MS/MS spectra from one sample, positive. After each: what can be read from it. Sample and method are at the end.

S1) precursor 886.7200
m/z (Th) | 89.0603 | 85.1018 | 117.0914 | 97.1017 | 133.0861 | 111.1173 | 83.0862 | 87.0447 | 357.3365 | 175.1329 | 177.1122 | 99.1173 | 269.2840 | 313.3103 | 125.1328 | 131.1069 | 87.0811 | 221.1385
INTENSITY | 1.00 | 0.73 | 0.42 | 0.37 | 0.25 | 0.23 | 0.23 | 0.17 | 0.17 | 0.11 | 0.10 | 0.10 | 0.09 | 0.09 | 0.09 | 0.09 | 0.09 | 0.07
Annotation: Tentatively CCCCCCCCCCCCCCCCCCOCCOCCOCCOCCOCCOCCOCCOCCOCCOCCOCCOCCOCCCCC or a related isomer (C47H96O13, [M+NH4]+). (p = 0.51). tR 11.7 min.
Peak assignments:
83.0862 C6H11+
85.1018 C6H13+
87.0447 C4H7O2+
87.0811 C5H11O+
97.1017 C7H13+
99.1173 C7H15+
111.1173 C8H15+
117.0914 C6H13O2+
125.1328 C9H17+
131.1069 C7H15O2+
175.1329 C9H19O3+
269.2840 C18H37O+
313.3103 C20H41O2+
357.3365 C22H45O3+

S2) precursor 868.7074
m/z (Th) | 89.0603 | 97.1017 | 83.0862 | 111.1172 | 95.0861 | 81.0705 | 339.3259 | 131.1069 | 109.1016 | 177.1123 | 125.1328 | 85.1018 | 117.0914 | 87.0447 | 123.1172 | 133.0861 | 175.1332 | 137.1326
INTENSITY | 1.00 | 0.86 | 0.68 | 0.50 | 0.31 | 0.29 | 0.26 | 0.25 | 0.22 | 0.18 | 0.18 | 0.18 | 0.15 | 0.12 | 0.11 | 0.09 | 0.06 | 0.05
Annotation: Ion formula probably C47H98NO12+. (p = 0.55). tR 11.8 min.
Peak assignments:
81.0705 C6H9+
83.0862 C6H11+
85.1018 C6H13+
87.0447 C4H7O2+
95.0861 C7H11+
97.1017 C7H13+
109.1016 C8H13+
111.1172 C8H15+
117.0914 C6H13O2+
123.1172 C9H15+
125.1328 C9H17+
131.1069 C7H15O2+
137.1326 C10H17+
175.1332 C9H19O3+
339.3259 C22H43O2+

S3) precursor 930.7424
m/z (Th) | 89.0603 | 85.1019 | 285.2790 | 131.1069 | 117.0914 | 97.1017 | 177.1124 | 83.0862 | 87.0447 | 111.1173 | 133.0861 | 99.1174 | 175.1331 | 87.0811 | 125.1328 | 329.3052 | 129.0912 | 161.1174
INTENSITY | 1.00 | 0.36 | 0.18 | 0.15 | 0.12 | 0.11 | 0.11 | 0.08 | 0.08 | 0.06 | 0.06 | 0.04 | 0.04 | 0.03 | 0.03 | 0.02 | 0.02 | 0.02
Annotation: Ion formula probably C49H104NO14+. (p = 0.81). tR 11.5 min.
Peak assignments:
83.0862 C6H11+
85.1019 C6H13+
87.0447 C4H7O2+
97.1017 C7H13+
99.1174 C7H15+
111.1173 C8H15+
117.0914 C6H13O2+
131.1069 C7H15O2+
285.2790 C18H37O2+

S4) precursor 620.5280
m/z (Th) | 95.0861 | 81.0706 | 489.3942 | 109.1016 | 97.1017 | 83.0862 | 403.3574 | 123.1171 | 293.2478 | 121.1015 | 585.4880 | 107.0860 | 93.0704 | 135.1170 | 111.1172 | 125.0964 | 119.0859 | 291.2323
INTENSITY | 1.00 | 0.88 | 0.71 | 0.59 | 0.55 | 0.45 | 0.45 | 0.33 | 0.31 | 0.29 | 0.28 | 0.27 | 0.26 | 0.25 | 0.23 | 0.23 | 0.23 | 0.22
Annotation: Ion formula probably C38H70NO5+. tR 11.6 min.
Peak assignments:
81.0706 C6H9+
83.0862 C6H11+
93.0704 C7H9+
95.0861 C7H11+
97.1017 C7H13+
107.0860 C8H11+
109.1016 C8H13+
111.1172 C8H15+
119.0859 C9H11+
121.1015 C9H13+
123.1171 C9H15+
125.0964 C8H13O+
135.1170 C10H15+
291.2323 C19H31O2+
293.2478 C19H33O2+
403.3574 C27H47O2+
489.3942 C31H53O4+
585.4880 C38H65O4+ loss of H2O + NH3

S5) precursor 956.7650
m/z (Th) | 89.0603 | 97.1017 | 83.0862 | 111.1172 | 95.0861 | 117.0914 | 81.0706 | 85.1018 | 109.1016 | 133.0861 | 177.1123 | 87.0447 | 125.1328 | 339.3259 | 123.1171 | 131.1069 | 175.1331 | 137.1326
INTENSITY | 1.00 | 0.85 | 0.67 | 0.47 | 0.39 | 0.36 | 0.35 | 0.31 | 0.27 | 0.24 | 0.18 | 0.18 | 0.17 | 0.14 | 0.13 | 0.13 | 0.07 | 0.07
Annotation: Ion formula probably C51H106NO14+. (p = 0.51). tR 11.6 min.
Peak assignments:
81.0706 C6H9+
83.0862 C6H11+
85.1018 C6H13+
87.0447 C4H7O2+
95.0861 C7H11+
97.1017 C7H13+
109.1016 C8H13+
111.1172 C8H15+
117.0914 C6H13O2+
123.1171 C9H15+
125.1328 C9H17+
131.1069 C7H15O2+
137.1326 C10H17+
175.1331 C9H19O3+
339.3259 C22H43O2+

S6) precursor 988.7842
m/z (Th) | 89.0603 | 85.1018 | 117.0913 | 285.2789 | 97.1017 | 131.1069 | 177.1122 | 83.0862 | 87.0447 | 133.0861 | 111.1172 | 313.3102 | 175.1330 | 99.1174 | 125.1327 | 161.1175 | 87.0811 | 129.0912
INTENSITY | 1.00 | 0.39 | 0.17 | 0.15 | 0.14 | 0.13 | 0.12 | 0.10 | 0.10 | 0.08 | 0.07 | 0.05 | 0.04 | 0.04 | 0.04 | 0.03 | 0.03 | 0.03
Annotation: Low-mass fragments fit 117.0913 C6H13O2+, 111.1172 C8H15+, 97.1017 C7H13+, 89.0603 C4H9O2+, 87.0447 C4H7O2+, 85.1018 C6H13+, 83.0862 C6H11+. Commonly read as 89.0603 (polyethylene glycol unit), though other structures fit. tR 11.8 min.

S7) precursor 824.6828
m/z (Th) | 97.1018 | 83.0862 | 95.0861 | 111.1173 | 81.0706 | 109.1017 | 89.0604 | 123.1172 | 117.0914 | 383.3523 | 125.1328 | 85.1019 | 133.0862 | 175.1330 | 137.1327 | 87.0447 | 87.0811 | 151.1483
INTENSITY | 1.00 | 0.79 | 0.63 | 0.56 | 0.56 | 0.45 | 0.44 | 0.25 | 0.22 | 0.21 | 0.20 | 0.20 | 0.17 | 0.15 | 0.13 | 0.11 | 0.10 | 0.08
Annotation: Low-mass fragments fit 151.1483 C11H19+, 137.1327 C10H17+, 125.1328 C9H17+, 123.1172 C9H15+, 117.0914 C6H13O2+, 111.1173 C8H15+, 109.1017 C8H13+, 97.1018 C7H13+, 95.0861 C7H11+, 89.0604 C4H9O2+, 87.0811 C5H11O+, 87.0447 C4H7O2+, 85.1019 C6H13+, 83.0862 C6H11+, 81.0706 C6H9+. Commonly read as 89.0604 (polyethylene glycol unit), though other structures fit. tR 11.9 min.

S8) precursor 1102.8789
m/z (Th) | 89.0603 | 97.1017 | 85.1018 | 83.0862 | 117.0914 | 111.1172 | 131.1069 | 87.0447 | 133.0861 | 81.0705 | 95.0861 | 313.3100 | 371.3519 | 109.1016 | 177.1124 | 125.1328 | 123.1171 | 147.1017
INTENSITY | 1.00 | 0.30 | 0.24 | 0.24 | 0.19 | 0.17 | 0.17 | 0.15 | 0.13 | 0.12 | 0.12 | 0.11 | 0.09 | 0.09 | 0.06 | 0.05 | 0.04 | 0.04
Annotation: Low-mass fragments fit 125.1328 C9H17+, 117.0914 C6H13O2+, 111.1172 C8H15+, 109.1016 C8H13+, 97.1017 C7H13+, 95.0861 C7H11+, 89.0603 C4H9O2+, 87.0447 C4H7O2+, 85.1018 C6H13+, 83.0862 C6H11+, 81.0705 C6H9+. Commonly read as 89.0603 (polyethylene glycol unit), though other structures fit. tR 11.7 min.

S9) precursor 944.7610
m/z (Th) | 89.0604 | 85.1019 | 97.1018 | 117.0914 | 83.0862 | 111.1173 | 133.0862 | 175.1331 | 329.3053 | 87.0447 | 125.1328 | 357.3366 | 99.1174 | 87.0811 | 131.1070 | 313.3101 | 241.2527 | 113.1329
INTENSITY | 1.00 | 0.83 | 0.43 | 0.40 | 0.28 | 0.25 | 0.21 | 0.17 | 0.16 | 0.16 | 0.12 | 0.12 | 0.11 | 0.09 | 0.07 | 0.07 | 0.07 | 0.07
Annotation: Low-mass fragments fit 125.1328 C9H17+, 117.0914 C6H13O2+, 113.1329 C8H17+, 111.1173 C8H15+, 99.1174 C7H15+, 97.1018 C7H13+, 89.0604 C4H9O2+, 87.0811 C5H11O+, 87.0447 C4H7O2+, 85.1019 C6H13+, 83.0862 C6H11+. Commonly read as 89.0604 (polyethylene glycol unit), though other structures fit. tR 11.8 min.

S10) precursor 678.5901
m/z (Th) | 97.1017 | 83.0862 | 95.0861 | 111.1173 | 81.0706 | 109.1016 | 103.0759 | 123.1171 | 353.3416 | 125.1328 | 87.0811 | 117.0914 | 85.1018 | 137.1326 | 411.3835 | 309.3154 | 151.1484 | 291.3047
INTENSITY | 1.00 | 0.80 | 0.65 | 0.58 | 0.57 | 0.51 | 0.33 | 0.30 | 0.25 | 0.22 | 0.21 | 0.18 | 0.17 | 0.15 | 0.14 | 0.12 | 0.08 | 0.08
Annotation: Formula candidates: C38H80NO8+ (96% of fragment height). Low-mass fragments fit 151.1484 C11H19+, 137.1326 C10H17+, 125.1328 C9H17+, 123.1171 C9H15+, 117.0914 C6H13O2+, 111.1173 C8H15+, 109.1016 C8H13+, 103.0759 C5H11O2+, 97.1017 C7H13+, 95.0861 C7H11+, 87.0811 C5H11O+, 85.1018 C6H13+, 83.0862 C6H11+, 81.0706 C6H9+. tR 11.8 min.

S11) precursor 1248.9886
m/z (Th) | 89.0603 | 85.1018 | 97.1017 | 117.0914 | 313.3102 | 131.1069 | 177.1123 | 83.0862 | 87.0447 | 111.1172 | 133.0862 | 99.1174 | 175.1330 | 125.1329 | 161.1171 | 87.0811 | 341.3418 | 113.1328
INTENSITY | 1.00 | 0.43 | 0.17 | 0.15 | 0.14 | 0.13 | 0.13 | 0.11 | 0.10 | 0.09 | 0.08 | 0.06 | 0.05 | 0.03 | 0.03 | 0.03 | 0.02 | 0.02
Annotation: Low-mass fragments fit 117.0914 C6H13O2+, 111.1172 C8H15+, 99.1174 C7H15+, 97.1017 C7H13+, 89.0603 C4H9O2+, 87.0447 C4H7O2+, 85.1018 C6H13+, 83.0862 C6H11+. Commonly read as 89.0603 (polyethylene glycol unit), though other structures fit. tR 11.6 min.

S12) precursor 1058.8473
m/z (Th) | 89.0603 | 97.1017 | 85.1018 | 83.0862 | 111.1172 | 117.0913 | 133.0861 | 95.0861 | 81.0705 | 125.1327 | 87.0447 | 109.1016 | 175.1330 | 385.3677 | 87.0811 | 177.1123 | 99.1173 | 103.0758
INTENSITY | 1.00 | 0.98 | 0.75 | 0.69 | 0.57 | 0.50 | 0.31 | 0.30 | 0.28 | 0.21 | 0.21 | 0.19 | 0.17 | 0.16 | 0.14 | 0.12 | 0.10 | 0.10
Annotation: Low-mass fragments fit 125.1327 C9H17+, 117.0913 C6H13O2+, 111.1172 C8H15+, 109.1016 C8H13+, 103.0758 C5H11O2+, 99.1173 C7H15+, 97.1017 C7H13+, 95.0861 C7H11+, 89.0603 C4H9O2+, 87.0811 C5H11O+, 87.0447 C4H7O2+, 85.1018 C6H13+, 83.0862 C6H11+, 81.0705 C6H9+. Commonly read as 89.0603 (polyethylene glycol unit), though other structures fit. tR 11.8 min.

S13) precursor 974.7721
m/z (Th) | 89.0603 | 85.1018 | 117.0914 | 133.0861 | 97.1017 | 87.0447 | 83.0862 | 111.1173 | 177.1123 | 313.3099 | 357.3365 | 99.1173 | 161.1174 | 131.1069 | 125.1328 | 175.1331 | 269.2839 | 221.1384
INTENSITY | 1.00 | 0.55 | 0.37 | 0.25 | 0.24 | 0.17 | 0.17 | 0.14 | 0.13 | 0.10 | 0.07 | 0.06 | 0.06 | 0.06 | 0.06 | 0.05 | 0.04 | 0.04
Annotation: Low-mass fragments fit 125.1328 C9H17+, 117.0914 C6H13O2+, 111.1173 C8H15+, 99.1173 C7H15+, 97.1017 C7H13+, 89.0603 C4H9O2+, 87.0447 C4H7O2+, 85.1018 C6H13+, 83.0862 C6H11+. Commonly read as 89.0603 (polyethylene glycol unit), though other structures fit. tR 11.6 min.

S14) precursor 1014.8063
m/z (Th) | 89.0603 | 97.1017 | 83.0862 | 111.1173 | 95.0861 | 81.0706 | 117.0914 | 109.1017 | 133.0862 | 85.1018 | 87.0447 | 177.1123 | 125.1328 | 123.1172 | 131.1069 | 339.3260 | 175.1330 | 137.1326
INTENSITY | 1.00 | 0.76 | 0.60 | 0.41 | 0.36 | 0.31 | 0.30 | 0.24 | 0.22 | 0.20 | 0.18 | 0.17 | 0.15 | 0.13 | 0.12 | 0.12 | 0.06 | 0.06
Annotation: Low-mass fragments fit 137.1326 C10H17+, 125.1328 C9H17+, 123.1172 C9H15+, 117.0914 C6H13O2+, 111.1173 C8H15+, 109.1017 C8H13+, 97.1017 C7H13+, 95.0861 C7H11+, 89.0603 C4H9O2+, 87.0447 C4H7O2+, 85.1018 C6H13+, 83.0862 C6H11+, 81.0706 C6H9+. Commonly read as 89.0603 (polyethylene glycol unit), though other structures fit. tR 11.9 min.

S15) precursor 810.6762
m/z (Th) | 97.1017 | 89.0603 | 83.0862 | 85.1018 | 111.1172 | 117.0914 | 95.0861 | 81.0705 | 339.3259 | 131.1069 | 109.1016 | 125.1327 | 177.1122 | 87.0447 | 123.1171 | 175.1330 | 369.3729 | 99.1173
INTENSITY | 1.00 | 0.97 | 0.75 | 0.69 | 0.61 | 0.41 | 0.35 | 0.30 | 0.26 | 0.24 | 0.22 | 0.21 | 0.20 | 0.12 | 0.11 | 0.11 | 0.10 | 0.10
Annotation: Low-mass fragments fit 125.1327 C9H17+, 123.1171 C9H15+, 117.0914 C6H13O2+, 111.1172 C8H15+, 109.1016 C8H13+, 99.1173 C7H15+, 97.1017 C7H13+, 95.0861 C7H11+, 89.0603 C4H9O2+, 87.0447 C4H7O2+, 85.1018 C6H13+, 83.0862 C6H11+, 81.0705 C6H9+. Commonly read as 89.0603 (polyethylene glycol unit), though other structures fit. tR 11.5 min.

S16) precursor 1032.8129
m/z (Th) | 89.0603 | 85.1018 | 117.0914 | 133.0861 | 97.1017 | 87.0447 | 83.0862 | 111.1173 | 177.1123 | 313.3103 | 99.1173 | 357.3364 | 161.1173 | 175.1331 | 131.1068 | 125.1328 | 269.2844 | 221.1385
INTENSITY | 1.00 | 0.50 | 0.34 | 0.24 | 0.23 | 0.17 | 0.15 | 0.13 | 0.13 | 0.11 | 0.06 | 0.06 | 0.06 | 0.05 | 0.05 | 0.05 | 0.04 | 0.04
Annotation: Ion formula probably C54H114NO16+. (p = 0.58). tR 11.8 min.
Peak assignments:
83.0862 C6H11+
85.1018 C6H13+
87.0447 C4H7O2+
97.1017 C7H13+
99.1173 C7H15+
111.1173 C8H15+
117.0914 C6H13O2+
125.1328 C9H17+
131.1068 C7H15O2+
161.1173 C8H17O3+
175.1331 C9H19O3+
269.2844 C18H37O+
313.3103 C20H41O2+
357.3364 C22H45O3+

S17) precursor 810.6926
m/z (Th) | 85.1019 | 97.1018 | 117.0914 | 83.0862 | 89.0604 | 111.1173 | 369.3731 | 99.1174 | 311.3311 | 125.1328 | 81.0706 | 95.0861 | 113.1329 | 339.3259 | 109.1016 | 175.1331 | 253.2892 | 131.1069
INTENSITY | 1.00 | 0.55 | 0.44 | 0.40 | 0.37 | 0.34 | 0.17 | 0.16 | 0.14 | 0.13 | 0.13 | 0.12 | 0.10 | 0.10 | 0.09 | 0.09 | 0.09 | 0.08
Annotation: Low-mass fragments fit 125.1328 C9H17+, 117.0914 C6H13O2+, 113.1329 C8H17+, 111.1173 C8H15+, 109.1016 C8H13+, 99.1174 C7H15+, 97.1018 C7H13+, 95.0861 C7H11+, 89.0604 C4H9O2+, 85.1019 C6H13+, 83.0862 C6H11+, 81.0706 C6H9+. Commonly read as 89.0604 (polyethylene glycol unit), though other structures fit. tR 11.6 min.

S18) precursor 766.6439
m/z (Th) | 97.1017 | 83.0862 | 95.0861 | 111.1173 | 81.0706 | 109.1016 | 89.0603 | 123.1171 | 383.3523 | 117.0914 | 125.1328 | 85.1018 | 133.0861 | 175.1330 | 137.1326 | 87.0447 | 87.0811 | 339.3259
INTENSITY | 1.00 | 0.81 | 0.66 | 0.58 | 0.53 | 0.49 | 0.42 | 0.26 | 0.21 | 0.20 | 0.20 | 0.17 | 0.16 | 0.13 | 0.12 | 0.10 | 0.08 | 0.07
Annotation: Low-mass fragments fit 137.1326 C10H17+, 125.1328 C9H17+, 123.1171 C9H15+, 117.0914 C6H13O2+, 111.1173 C8H15+, 109.1016 C8H13+, 97.1017 C7H13+, 95.0861 C7H11+, 89.0603 C4H9O2+, 87.0811 C5H11O+, 87.0447 C4H7O2+, 85.1018 C6H13+, 83.0862 C6H11+, 81.0706 C6H9+. Commonly read as 89.0603 (polyethylene glycol unit), though other structures fit. tR 11.6 min.

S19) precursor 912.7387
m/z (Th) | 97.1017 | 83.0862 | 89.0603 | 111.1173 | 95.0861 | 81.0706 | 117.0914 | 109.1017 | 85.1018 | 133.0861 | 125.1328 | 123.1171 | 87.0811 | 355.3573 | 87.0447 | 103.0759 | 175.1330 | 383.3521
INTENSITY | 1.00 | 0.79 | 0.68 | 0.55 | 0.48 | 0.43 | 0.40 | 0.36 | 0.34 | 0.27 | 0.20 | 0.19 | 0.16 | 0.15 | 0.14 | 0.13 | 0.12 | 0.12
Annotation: Ion formula probably C49H102NO13+. This ion alone may not settle the call. (p = 0.56). tR 11.7 min.
Peak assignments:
81.0706 C6H9+
83.0862 C6H11+
85.1018 C6H13+
87.0447 C4H7O2+
87.0811 C5H11O+
95.0861 C7H11+
97.1017 C7H13+
103.0759 C5H11O2+
109.1017 C8H13+
111.1173 C8H15+
117.0914 C6H13O2+
123.1171 C9H15+
125.1328 C9H17+
175.1330 C9H19O3+
355.3573 C23H47O2+
383.3521 C24H47O3+

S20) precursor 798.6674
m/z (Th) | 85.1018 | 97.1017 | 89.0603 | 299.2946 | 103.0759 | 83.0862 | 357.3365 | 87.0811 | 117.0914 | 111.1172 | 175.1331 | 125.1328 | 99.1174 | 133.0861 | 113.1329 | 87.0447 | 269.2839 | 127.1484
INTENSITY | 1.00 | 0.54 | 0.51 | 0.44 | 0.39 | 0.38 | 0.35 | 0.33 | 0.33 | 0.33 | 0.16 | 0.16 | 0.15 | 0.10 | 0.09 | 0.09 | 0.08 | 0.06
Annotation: Low-mass fragments fit 127.1484 C9H19+, 125.1328 C9H17+, 117.0914 C6H13O2+, 113.1329 C8H17+, 111.1172 C8H15+, 103.0759 C5H11O2+, 99.1174 C7H15+, 97.1017 C7H13+, 89.0603 C4H9O2+, 87.0811 C5H11O+, 87.0447 C4H7O2+, 85.1018 C6H13+, 83.0862 C6H11+. Commonly read as 89.0603 (polyethylene glycol unit), though other structures fit. tR 11.9 min.

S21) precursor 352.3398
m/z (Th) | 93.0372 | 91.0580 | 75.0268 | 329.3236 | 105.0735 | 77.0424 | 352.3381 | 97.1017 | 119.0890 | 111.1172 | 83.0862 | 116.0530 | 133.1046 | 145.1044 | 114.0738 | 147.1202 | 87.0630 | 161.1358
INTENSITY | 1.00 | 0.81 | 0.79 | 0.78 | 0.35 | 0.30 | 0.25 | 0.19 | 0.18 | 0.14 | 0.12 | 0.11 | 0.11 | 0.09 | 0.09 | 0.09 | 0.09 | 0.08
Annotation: Low-mass fragments fit 111.1172 C8H15+, 97.1017 C7H13+, 83.0862 C6H11+. tR 11.7 min.

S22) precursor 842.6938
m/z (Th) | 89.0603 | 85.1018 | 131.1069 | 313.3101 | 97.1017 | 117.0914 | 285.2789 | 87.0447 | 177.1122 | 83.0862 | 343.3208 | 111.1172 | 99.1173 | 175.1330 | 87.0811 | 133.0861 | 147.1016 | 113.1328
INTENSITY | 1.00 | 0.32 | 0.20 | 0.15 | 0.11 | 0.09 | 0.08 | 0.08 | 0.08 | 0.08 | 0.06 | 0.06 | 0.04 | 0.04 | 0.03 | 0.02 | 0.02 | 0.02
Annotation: Ion formula probably C45H96NO12+. (p = 0.61). tR 11.7 min.
Peak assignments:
83.0862 C6H11+
85.1018 C6H13+
87.0447 C4H7O2+
97.1017 C7H13+
99.1173 C7H15+
111.1172 C8H15+
117.0914 C6H13O2+
131.1069 C7H15O2+
285.2789 C18H37O2+
313.3101 C20H41O2+
343.3208 C21H43O3+

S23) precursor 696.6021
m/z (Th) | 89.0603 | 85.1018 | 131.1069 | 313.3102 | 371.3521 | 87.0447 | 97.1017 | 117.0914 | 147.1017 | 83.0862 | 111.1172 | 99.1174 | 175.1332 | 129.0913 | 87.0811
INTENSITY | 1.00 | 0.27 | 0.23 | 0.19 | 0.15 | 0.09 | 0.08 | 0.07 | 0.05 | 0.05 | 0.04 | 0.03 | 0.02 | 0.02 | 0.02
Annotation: Ion C38H82NO9+, likely [M+NH4]+ of C38H78O9; structure open. This scan alone may not settle the call. (p = 0.78). tR 11.7 min.
Peak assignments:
83.0862 C6H11+
85.1018 C6H13+
87.0447 C4H7O2+
97.1017 C7H13+
111.1172 C8H15+
117.0914 C6H13O2+
131.1069 C7H15O2+
147.1017 C7H15O3+
313.3102 C20H41O2+
371.3521 C23H47O3+
Candidates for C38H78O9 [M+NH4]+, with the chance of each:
CCCCCCCCCCCCCCOCC(C)OCC(C)OCC(C)OCC(C)OCC(C)OCC(C)OCC(C)OCC(C)O (in silico) 14%
none of these 86%

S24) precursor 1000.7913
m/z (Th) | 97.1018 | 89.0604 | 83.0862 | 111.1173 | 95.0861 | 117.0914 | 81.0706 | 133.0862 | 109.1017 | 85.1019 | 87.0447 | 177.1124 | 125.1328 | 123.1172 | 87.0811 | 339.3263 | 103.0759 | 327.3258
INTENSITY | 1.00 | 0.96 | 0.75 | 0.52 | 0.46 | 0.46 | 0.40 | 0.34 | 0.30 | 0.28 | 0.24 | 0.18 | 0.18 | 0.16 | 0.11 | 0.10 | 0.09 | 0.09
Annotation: Ion formula probably C53H110NO15+. This ion alone may not settle the call. (p = 0.55). tR 11.6 min.
Peak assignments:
81.0706 C6H9+
83.0862 C6H11+
85.1019 C6H13+
87.0447 C4H7O2+
87.0811 C5H11O+
95.0861 C7H11+
97.1018 C7H13+
103.0759 C5H11O2+
109.1017 C8H13+
111.1173 C8H15+
117.0914 C6H13O2+
123.1172 C9H15+
125.1328 C9H17+
327.3258 C21H43O2+
339.3263 C22H43O2+

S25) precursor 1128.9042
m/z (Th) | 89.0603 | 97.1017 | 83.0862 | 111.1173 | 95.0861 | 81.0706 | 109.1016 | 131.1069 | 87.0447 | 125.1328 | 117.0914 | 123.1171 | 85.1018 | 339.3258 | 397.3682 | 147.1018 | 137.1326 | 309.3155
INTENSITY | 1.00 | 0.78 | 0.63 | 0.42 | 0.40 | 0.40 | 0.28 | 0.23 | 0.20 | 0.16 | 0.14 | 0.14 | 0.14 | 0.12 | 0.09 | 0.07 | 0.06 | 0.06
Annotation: Low-mass fragments fit 137.1326 C10H17+, 125.1328 C9H17+, 123.1171 C9H15+, 117.0914 C6H13O2+, 111.1173 C8H15+, 109.1016 C8H13+, 97.1017 C7H13+, 95.0861 C7H11+, 89.0603 C4H9O2+, 87.0447 C4H7O2+, 85.1018 C6H13+, 83.0862 C6H11+, 81.0706 C6H9+. Commonly read as 89.0603 (polyethylene glycol unit), though other structures fit. tR 11.7 min.

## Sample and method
Source: Mus musculus
Acquired on: Q Exactive
Preparation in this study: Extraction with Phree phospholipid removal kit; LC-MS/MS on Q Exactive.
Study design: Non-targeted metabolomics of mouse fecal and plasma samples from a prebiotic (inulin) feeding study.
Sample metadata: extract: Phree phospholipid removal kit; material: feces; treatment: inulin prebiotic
Title: Plasma and Fecal Samples
Repository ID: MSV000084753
